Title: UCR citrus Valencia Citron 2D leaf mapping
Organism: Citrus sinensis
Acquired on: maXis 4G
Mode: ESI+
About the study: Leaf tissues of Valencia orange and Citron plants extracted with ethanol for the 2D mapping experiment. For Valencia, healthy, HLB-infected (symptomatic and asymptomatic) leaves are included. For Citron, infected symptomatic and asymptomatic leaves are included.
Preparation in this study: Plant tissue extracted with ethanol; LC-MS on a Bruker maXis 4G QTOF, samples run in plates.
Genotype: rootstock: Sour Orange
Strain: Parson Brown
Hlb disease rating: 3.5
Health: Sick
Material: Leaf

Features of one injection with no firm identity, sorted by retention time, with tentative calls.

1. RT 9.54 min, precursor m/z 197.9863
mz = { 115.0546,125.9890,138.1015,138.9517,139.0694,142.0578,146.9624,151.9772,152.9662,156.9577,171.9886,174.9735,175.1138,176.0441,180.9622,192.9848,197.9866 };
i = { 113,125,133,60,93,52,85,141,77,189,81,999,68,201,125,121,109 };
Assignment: Reads as inorganic or metal-containing ion. A better scan would help confirm this.

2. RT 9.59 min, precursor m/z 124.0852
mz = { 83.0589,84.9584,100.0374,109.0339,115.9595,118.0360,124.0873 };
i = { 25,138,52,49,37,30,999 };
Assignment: Reads as inorganic or metal-containing ion. A better scan would help confirm this.

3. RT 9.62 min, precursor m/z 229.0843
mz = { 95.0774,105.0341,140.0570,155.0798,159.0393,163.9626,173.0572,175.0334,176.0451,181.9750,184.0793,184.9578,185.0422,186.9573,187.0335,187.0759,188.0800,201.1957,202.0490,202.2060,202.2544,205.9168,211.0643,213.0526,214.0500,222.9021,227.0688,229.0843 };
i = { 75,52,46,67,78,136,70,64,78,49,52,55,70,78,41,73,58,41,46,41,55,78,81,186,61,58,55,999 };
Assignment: Ion formula C14H13O3+; adduct and structure open. A better scan would help confirm this.

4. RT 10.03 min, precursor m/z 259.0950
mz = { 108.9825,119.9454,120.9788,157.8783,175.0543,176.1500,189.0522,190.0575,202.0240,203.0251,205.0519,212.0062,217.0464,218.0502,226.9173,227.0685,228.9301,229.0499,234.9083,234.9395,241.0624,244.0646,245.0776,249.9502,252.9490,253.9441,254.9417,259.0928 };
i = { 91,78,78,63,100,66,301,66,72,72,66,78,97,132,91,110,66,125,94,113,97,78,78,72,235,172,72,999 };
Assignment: Precursor loses CH4O to 227.0685, C3H6 to 217.0464.

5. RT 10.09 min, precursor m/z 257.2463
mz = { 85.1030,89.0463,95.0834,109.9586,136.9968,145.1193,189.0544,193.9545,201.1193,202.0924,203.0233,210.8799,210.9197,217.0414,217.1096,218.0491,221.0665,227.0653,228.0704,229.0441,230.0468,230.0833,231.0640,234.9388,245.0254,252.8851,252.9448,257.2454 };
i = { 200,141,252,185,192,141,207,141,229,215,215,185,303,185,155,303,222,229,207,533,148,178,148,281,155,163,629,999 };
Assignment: Best ion formula, uncertain: C16H33O2+. A better scan would help confirm this. Some main peaks are unassigned, so the spectrum may be mixed.

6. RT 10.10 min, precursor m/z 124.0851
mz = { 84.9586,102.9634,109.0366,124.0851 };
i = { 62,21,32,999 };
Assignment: Reads as inorganic or metal-containing ion. A better scan would help confirm this.

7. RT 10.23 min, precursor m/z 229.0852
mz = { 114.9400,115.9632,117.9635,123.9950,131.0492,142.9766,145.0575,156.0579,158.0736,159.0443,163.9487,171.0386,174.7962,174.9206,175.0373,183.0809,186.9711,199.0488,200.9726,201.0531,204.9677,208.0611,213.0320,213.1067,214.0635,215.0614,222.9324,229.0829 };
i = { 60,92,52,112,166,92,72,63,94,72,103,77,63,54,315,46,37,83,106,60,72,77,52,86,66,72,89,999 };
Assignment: Candidate ion formulas, none certain: C9H14ClN4O+, score 0.09. Precursor loses C2H4 to 201.0531, CH2O2 to 183.0809.

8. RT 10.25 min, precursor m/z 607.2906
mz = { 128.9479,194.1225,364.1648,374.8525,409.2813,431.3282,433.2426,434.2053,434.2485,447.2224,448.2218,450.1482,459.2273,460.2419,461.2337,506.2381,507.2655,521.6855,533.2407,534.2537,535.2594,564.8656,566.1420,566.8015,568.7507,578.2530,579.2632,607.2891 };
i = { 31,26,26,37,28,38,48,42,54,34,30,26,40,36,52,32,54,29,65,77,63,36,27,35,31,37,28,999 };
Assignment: Ion C36H39N4O5+, likely [M+H]+ of C36H38N4O5; structure open. A better scan would help confirm this.
Fragment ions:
  364.1648 C21H22N3O3+
  434.2053 C25H28N3O4+ (C11H11NO lost)
  434.2485 C31H32NO+ (C5H7N3O4 lost)
  448.2218 C26H30N3O4+ (C10H9NO lost)
  450.1482 C27H20N3O4+ (C9H19NO lost)
  460.2419 C31H30N3O+ (C5H9NO4 lost)
  461.2337 C30H29N4O+ (C6H10O4 lost)
  507.2655 C33H35N2O3+ (C3H4N2O2 lost)
  533.2407 C34H33N2O4+ (C2H6N2O lost)
  535.2594 C34H35N2O4+ (C2H4N2O lost)
  579.2632 C34H35N4O5+ (C2H4 lost)
  607.2891 precursor

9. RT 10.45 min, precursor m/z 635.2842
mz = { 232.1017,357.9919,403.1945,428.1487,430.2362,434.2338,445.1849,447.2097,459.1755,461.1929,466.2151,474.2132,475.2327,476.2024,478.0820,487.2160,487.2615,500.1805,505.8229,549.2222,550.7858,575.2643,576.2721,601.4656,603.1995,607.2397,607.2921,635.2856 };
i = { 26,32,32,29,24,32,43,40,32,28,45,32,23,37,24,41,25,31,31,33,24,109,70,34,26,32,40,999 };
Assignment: Ion C37H39N4O6+, likely [M+H]+ of C37H38N4O6; structure open. Likely class: Tetrapyrroles and derivatives. A better scan would help confirm this.
Fragment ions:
  428.1487 C26H22NO5+
  434.2338 C27H32NO4+
  445.1849 C25H25N4O4+ (C12H14O2 lost)
  475.2327 C27H31N4O4+ (C10H8O2 lost)
  549.2222 C35H33O6+ (C2H6N4 lost)
  575.2643 C35H35N4O4+ (C2H4O2 lost)
  607.2921 C36H39N4O5+ (CO lost)
  635.2856 precursor

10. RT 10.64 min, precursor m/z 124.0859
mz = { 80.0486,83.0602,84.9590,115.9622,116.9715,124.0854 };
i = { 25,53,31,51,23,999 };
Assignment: Best ion formula, uncertain: C6H10N3+. A better scan would help confirm this.

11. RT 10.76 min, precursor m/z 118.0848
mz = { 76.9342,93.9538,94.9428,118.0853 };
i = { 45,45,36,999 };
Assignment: Best ion formula, uncertain: C5H12NO2+.

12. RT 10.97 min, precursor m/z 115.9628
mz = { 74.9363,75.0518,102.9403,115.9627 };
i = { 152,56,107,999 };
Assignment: Reads as inorganic or metal-containing ion. A better scan would help confirm this.

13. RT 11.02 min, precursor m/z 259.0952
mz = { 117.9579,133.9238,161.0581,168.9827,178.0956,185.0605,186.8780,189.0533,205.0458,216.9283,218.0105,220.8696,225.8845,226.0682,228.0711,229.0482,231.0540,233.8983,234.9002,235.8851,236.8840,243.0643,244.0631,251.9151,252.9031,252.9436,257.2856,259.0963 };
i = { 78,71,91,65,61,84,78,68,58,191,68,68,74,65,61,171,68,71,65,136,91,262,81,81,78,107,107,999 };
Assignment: Ion formula C15H15O4+; adduct and structure open. A better scan would help confirm this.

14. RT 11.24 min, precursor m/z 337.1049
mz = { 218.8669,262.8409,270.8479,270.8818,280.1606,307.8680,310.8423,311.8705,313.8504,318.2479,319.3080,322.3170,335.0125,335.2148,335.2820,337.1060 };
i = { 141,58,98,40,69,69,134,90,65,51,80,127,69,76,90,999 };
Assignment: Best ion formula, uncertain: C18H18NaO5+. A better scan would help confirm this.

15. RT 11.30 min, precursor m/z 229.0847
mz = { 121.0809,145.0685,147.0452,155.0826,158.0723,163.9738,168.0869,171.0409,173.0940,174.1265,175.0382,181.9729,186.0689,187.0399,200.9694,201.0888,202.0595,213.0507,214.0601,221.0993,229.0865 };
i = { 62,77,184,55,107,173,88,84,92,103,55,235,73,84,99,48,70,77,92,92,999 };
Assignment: Ion formula C14H13O3+; adduct and structure open. A better scan would help confirm this.

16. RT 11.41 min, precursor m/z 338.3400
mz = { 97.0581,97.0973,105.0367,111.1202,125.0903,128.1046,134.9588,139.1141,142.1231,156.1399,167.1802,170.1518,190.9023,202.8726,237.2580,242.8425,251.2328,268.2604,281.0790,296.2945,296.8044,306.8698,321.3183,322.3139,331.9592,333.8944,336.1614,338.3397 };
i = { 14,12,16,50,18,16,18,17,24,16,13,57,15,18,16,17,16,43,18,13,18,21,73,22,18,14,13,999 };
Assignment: Best ion formula, uncertain: C22H44NO+.

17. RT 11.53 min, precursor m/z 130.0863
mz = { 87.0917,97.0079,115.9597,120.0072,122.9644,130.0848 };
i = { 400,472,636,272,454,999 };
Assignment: Ion formula C6H12NO2+; adduct and structure open.

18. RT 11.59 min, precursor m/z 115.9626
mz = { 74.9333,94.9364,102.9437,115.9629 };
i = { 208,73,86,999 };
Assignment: Reads as inorganic or metal-containing ion.

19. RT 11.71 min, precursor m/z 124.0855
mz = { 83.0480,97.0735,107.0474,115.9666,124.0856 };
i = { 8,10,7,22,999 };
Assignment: Reads as inorganic or metal-containing ion. A better scan would help confirm this.
